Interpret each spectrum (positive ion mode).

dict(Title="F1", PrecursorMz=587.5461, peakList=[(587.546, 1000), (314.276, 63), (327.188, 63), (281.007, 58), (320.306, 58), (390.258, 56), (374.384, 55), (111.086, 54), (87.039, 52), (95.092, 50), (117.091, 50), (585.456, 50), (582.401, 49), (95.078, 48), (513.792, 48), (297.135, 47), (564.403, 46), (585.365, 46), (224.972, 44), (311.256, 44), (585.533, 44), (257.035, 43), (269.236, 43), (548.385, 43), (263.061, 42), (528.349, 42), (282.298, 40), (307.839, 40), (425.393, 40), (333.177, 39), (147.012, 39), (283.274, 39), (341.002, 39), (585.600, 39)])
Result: Best ion formula, uncertain: C36H72N2NaO2+. Another ion of the same compound would help confirm this. Retention 10.8 min.

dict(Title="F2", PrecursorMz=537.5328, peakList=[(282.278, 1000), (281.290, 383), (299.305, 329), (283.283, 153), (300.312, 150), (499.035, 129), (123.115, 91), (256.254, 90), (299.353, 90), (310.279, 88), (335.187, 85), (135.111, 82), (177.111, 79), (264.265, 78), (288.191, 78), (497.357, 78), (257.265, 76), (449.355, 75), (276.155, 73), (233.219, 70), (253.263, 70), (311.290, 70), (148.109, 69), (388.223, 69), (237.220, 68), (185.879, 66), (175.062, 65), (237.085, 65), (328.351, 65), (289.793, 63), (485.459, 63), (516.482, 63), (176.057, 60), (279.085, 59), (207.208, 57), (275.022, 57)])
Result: Best ion formula, uncertain: C34H69N2O2+. This scan alone may not settle the call. Retention 11.3 min.
Peak formulas, by exact mass: 207.208 = C15H27+; 237.220 = C16H29O+; 253.263 = C16H33N2+; 264.265 = C18H34N+; 282.278 = C18H36NO+; 299.305 = C18H39N2O+
Candidates for C34H68N2O2 [M+H]+, with the chance of each: N-[2-(hexadecanoylamino)ethyl]hexadecanamide, CCCCCCCCCCCCCCCC(=O)NCCNC(=O)CCCCCCCCCCCCCCC 0.21; 2-hexyl-N-[2-(2-hexyldecanoylamino)ethyl]decanamide, CCCCCCCCC(CCCCCC)C(=O)NCCNC(=O)C(CCCCCC)CCCCCCCC 0.08; not listed 0.71

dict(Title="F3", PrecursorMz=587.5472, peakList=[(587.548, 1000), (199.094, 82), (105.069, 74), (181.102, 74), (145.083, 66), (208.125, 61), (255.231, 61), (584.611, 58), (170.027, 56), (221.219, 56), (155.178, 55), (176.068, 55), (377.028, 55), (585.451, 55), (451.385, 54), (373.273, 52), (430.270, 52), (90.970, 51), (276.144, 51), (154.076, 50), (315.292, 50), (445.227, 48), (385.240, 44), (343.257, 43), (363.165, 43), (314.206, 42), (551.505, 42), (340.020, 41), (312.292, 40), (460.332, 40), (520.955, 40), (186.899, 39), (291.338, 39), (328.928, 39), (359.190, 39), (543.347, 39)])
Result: Best ion formula, uncertain: C36H72N2NaO2+. Another ion of the same compound would help confirm this. Retention 11.3 min.

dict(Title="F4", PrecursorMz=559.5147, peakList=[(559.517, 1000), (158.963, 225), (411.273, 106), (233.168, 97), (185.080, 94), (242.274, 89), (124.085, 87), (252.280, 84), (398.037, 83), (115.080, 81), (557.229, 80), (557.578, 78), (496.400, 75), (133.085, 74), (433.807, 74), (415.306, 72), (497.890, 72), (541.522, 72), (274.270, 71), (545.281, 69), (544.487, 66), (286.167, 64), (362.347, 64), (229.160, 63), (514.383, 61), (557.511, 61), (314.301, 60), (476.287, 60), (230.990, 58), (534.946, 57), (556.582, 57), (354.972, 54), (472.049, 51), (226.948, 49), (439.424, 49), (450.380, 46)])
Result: Ion formula C34H68N2NaO2+; adduct and structure open. Another ion of the same compound would help confirm this. Retention 11.3 min.

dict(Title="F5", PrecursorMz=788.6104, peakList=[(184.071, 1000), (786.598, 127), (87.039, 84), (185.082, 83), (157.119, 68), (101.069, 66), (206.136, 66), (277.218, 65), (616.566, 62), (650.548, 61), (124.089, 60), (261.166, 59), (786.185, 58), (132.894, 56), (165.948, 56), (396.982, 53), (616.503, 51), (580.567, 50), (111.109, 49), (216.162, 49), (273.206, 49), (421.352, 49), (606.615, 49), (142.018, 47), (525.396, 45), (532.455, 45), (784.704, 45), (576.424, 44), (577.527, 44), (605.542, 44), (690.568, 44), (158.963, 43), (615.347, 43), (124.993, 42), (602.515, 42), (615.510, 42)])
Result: Tentatively the lipid PC 36:1 (C44H86NO8P, [M+H]+). Retention 11.5 min.
Peak formulas, by exact mass: 185.082 = C9H13O4+; 206.136 = C9H20NO4+; 273.206 = C15H29O4+; 277.218 = C18H29O2+; 577.527 = C34H74O4P+; 580.567 = C37H74NO3+; 606.615 = C40H80NO2+; 615.510 = C36H72O5P+; 616.503 = C35H71NO5P+; 616.566 = C40H74NO3+

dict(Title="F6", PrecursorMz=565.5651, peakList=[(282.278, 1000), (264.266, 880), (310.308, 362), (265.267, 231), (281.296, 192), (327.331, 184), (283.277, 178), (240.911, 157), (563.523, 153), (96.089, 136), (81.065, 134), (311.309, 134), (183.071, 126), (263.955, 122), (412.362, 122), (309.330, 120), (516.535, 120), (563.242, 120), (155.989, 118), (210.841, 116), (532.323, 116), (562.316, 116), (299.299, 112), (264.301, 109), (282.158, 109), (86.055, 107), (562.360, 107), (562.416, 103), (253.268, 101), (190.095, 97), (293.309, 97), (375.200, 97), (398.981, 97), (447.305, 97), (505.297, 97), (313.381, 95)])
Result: Ion formula C36H73N2O2+; adduct and structure open. This scan alone may not settle the call. Retention 11.5 min.

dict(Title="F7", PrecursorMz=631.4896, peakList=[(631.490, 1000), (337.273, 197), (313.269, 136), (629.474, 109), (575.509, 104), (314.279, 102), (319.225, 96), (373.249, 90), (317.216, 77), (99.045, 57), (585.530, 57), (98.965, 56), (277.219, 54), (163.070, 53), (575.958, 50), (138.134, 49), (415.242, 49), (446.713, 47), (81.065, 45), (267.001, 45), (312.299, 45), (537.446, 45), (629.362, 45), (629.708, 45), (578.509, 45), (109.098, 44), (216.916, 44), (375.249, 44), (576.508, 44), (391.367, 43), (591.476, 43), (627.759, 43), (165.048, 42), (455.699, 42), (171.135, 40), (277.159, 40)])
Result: Best ion formula, uncertain: C39H67O6+. This scan alone may not settle the call. Retention 11.7 min.

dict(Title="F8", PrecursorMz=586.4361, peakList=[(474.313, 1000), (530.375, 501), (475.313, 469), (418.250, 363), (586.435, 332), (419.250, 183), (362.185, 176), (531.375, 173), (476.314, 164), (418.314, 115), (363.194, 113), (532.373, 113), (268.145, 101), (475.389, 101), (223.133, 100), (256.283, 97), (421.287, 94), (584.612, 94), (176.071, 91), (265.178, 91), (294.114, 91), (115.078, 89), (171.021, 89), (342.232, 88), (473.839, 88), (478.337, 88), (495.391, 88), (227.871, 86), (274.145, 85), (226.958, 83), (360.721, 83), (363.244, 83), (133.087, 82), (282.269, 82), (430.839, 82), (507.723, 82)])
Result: Best ion formula, uncertain: C38H56N3O2+. This scan alone may not settle the call. Retention 11.8 min.
Peak formulas, by exact mass: 176.071 = C10H10NO2+; 362.185 = C22H24N3O2+; 363.244 = C24H31N2O+; 418.250 = C26H32N3O2+; 421.287 = C27H37N2O2+; 474.313 = C30H40N3O2+; 475.389 = C34H51O+; 478.337 = C30H44N3O2+; 495.391 = C32H51N2O2+ (loss of C6H5N); 530.375 = C34H48N3O2+ (loss of C4H8); 586.435 = C38H56N3O2+ (precursor)

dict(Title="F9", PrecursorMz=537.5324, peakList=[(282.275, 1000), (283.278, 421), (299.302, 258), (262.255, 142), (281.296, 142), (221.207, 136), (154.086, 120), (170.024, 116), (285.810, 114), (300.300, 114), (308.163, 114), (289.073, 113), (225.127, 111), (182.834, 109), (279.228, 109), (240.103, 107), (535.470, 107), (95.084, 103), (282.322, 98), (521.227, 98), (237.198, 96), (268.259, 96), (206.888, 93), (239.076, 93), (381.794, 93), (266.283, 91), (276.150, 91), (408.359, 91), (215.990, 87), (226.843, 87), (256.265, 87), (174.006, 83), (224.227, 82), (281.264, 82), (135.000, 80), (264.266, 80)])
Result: Best ion formula, uncertain: C34H69N2O2+. This scan alone may not settle the call. Much of the strong signal is not assigned to this ion. Retention 11.8 min.

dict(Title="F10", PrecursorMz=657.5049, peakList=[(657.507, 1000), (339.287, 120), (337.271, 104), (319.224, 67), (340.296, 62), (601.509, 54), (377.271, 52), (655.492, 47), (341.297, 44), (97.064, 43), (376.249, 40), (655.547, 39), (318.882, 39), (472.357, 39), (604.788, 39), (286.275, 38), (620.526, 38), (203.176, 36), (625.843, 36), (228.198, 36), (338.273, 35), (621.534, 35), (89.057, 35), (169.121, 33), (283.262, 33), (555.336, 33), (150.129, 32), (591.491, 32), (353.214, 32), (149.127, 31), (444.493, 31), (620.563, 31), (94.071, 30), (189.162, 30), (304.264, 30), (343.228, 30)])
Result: Best ion formula, uncertain: C39H70NaO6+. Another ion of the same compound would help confirm this. Retention 11.9 min.

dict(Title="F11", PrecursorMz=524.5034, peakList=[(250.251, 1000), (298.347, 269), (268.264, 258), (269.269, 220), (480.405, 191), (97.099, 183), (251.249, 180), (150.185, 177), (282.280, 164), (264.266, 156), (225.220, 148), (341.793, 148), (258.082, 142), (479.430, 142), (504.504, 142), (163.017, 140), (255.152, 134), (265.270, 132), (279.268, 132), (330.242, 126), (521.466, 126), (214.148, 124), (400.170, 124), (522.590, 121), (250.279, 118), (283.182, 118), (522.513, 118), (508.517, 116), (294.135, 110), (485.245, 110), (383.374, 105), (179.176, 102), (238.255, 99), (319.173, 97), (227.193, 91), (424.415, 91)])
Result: Tentatively the lipid Cer 33:1;O2 (C33H65NO3, [M+H]+). Retention 12.0 min.

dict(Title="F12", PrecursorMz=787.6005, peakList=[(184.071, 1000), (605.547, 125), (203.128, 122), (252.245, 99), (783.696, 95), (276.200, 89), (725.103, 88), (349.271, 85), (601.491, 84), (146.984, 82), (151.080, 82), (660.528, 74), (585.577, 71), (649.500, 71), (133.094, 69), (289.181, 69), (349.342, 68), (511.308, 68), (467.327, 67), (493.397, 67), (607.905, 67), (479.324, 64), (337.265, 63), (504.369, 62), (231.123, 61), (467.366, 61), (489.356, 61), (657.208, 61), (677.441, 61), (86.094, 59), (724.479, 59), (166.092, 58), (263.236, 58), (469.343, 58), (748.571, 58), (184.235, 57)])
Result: Best ion formula, uncertain: C43H84N2O8P+. This scan alone may not settle the call. Retention 12.0 min.

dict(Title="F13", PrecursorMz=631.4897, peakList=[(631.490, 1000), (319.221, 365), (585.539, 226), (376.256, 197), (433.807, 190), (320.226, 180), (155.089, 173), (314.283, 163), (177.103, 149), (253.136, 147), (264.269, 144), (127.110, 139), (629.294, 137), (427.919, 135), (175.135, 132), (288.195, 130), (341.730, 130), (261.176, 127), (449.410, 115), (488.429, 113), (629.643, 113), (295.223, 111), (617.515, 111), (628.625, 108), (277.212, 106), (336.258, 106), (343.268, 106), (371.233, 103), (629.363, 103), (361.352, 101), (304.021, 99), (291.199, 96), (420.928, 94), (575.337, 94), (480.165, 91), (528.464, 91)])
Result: Best ion formula, uncertain: C37H68NaO6+. Another ion of the same compound would help confirm this. Retention 12.1 min.

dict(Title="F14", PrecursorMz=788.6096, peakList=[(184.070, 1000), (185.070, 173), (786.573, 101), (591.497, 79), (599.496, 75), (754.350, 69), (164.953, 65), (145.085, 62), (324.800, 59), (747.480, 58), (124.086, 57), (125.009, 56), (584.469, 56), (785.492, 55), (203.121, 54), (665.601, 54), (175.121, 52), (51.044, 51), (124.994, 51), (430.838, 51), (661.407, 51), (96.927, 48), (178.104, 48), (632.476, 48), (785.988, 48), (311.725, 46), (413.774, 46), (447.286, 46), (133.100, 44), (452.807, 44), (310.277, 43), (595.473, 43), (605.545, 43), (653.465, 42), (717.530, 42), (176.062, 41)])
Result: Ion formula C44H87NO8P+; adduct and structure open. This scan alone may not settle the call. Retention 12.2 min.

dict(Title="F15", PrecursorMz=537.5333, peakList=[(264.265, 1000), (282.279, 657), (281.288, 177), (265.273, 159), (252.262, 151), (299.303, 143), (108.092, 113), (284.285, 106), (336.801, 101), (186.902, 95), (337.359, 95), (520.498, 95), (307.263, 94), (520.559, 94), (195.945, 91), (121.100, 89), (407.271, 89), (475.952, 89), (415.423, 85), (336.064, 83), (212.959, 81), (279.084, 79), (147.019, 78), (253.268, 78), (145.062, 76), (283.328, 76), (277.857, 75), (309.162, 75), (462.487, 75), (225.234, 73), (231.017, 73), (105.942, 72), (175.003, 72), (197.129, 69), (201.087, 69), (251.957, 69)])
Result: Ion formula C34H69N2O2+; adduct and structure open. Another ion of the same compound would help confirm this. Much of the strong signal is not assigned to this ion. Retention 12.5 min.

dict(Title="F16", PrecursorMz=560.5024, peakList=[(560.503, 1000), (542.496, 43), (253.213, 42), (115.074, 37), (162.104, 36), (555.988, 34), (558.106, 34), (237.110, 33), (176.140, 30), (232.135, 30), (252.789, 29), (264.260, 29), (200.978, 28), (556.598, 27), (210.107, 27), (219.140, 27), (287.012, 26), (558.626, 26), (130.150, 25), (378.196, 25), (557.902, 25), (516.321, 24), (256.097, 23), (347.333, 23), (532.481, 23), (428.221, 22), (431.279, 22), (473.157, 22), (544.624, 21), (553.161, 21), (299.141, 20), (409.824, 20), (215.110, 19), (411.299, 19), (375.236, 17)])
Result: Ion formula C34H67NNaO3+; adduct and structure open. Another ion of the same compound would help confirm this. Retention 12.6 min.

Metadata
Organism listed for the study: Homo sapiens
Instrument: maXis
Preparation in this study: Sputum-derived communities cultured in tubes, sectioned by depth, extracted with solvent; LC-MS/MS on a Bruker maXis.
Run details: material: sputum culture section
Study: 3D WinCF Tubes
